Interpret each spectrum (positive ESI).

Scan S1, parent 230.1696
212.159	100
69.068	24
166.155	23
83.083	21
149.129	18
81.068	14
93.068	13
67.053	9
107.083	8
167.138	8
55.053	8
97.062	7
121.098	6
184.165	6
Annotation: Precursor loses H2O to 212.159. By mass alone: 55.053 C4H7+. RT 5.2 min.

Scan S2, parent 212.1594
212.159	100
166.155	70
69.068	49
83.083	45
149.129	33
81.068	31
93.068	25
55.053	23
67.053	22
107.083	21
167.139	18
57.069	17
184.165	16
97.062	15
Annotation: Precursor loses CO to 184.165, CH3NO to 167.139, CH2O2 to 166.155. By mass alone: 57.069 C4H9+. RT 5.2 min.

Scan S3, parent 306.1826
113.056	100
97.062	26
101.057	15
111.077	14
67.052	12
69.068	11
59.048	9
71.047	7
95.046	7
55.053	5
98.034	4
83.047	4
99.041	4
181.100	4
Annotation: By mass alone: 59.048 C3H7O+, 55.053 C4H7+. RT 5.4 min.

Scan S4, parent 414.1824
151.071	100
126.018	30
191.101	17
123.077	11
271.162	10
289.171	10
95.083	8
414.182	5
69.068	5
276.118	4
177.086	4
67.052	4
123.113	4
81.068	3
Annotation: Unassigned. RT 5.4 min.

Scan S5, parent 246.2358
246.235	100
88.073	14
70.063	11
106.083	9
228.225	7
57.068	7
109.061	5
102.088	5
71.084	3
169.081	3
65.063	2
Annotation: Precursor loses H2O to 228.225. RT 5.5 min.

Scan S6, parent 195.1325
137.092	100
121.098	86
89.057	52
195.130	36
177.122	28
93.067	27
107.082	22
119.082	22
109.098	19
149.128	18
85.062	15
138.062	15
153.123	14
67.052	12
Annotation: Precursor loses H2O to 177.122, C2H2O to 153.123, CH2O2 to 149.128. RT 5.5 min.

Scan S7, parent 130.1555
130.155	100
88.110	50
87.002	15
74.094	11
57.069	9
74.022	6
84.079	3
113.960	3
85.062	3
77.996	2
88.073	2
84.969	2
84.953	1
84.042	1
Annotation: Precursor loses C3H6 to 88.110. RT 5.5 min.

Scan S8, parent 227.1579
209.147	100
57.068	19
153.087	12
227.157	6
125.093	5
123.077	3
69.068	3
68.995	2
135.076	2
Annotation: Precursor loses H2O to 209.147. By mass alone: 57.068 C4H9+. RT 5.6 min.

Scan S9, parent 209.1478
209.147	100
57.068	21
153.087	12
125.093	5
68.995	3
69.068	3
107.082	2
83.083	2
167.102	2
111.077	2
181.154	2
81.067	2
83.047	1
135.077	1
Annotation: By mass alone: 57.068 C4H9+. RT 5.6 min.

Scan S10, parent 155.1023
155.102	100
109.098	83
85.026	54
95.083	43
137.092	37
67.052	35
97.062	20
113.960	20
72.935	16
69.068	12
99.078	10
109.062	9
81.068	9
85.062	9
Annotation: Precursor loses H2O to 137.092. RT 5.6 min.

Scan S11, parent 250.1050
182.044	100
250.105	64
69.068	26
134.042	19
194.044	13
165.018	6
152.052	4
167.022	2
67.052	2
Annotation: Ranked ion formulas (unconfirmed): C13H16NO4+, score 0.27. Precursor loses C4H8 to 194.044. RT 5.6 min.

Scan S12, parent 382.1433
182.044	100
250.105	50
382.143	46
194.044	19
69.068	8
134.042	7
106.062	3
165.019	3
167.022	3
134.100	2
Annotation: Ranked ion formulas (unconfirmed): C17H24N3O5S+, score 0.30. RT 5.6 min.

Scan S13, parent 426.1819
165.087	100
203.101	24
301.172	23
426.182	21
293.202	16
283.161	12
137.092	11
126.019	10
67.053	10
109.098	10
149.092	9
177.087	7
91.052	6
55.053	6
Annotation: By mass alone: 126.019 C5H4NO3+, 55.053 C4H7+. RT 5.6 min.

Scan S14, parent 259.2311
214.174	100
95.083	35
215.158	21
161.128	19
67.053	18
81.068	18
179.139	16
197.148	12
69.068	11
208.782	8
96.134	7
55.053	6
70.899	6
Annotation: Precursor loses C2H7N to 214.174. By mass alone: 55.053 C4H7+. RT 5.6 min.

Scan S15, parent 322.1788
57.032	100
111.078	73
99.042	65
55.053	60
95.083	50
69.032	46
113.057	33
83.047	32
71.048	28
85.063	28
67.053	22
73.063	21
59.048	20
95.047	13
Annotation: By mass alone: 59.048 C3H7O+, 57.032 C3H5O+, 55.053 C4H7+. RT 5.7 min.

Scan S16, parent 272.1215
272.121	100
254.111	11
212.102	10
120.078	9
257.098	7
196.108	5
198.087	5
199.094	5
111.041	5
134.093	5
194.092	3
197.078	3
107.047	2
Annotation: Ranked ion formulas (unconfirmed): C11H18N3O5+, score 0.65. Top candidate: [M+H]+ of C11H17N3O5. If C11H18N3O5+: main product ions: 254.111 C11H16N3O4+, 212.102 C9H14N3O3+, 198.087 C8H12N3O3+, 196.108 C9H14N3O2+, 194.092 C9H12N3O2+, 134.093 C4H12N3O2+, 120.078 C3H10N3O2+. Precursor loses H2O to 254.111, C2H4O2 to 212.102. RT 5.7 min.

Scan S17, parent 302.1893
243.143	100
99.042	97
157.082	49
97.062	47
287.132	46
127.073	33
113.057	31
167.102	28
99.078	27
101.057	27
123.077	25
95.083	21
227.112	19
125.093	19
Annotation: Not annotated. RT 5.8 min.

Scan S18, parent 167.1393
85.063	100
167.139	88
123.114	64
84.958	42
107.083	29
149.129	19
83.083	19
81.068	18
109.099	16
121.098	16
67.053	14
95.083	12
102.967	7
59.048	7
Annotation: Precursor loses H2O to 149.129, C2H6O to 121.098. By mass alone: 59.048 C3H7O+. RT 5.8 min.

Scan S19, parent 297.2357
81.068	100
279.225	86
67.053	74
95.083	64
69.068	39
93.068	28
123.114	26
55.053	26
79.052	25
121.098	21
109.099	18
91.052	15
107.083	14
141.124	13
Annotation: Precursor loses H2O to 279.225. By mass alone: 69.068 C5H9+, 55.053 C4H7+. RT 5.8 min.

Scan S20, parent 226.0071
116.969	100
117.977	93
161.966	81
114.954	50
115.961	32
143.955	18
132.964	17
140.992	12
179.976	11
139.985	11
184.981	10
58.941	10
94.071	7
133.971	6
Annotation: Likely inorganic or metal-containing ion. Estimated probability 0.80. RT 5.8 min.

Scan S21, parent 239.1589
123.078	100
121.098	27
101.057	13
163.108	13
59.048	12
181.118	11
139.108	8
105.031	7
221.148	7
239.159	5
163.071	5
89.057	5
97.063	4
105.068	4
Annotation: Ranked ion formulas (unconfirmed): C9H23N2O5+, score 0.11. By mass alone: 59.048 C3H7O+. RT 5.9 min.

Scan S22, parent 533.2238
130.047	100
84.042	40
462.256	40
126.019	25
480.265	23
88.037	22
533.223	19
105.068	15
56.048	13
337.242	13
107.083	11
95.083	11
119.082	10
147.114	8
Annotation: By mass alone: 126.019 C5H4NO3+, 56.048 C3H6N+. RT 5.9 min.

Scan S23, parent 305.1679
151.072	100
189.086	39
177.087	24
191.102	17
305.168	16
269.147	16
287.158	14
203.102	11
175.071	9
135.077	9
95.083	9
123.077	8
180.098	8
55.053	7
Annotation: Ranked ion formulas (unconfirmed): C11H26N2NaO6+, score 0.31; C13H25N2O6+, score 0.24. Precursor loses H2O to 287.158, 2 H2O to 269.147. By mass alone: 55.053 C4H7+. RT 5.9 min.

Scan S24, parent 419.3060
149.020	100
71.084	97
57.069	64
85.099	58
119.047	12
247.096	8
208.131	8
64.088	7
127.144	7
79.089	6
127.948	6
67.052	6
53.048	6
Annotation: By mass alone: 71.084 C5H11+, 57.069 C4H9+. RT 6.0 min.

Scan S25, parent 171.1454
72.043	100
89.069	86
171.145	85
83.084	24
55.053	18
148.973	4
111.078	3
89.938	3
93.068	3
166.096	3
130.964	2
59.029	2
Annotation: Unknown. RT 6.0 min.

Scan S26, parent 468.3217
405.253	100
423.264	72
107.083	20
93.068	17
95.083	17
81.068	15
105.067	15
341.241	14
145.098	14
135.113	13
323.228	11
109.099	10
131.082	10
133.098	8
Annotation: Precursor loses C2H7N to 423.264. RT 6.0 min.

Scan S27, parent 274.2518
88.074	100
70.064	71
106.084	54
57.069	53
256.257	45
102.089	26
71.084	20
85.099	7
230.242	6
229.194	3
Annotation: By mass alone: 71.084 C5H11+, 70.064 C4H8N+, 57.069 C4H9+. RT 6.0 min.

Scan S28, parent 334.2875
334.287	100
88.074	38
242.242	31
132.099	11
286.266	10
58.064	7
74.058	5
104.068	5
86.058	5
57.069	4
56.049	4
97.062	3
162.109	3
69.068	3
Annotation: By mass alone: 69.068 C5H9+, 58.064 C3H8N+, 57.069 C4H9+, 56.049 C3H6N+. RT 6.1 min.

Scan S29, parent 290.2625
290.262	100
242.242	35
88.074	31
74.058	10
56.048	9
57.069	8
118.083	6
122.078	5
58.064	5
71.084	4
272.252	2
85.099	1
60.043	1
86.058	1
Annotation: By mass alone: 71.084 C5H11+, 58.064 C3H8N+, 57.069 C4H9+, 56.048 C3H6N+. RT 6.1 min.

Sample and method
Species: Mus musculus
MS platform: Q Exactive
Study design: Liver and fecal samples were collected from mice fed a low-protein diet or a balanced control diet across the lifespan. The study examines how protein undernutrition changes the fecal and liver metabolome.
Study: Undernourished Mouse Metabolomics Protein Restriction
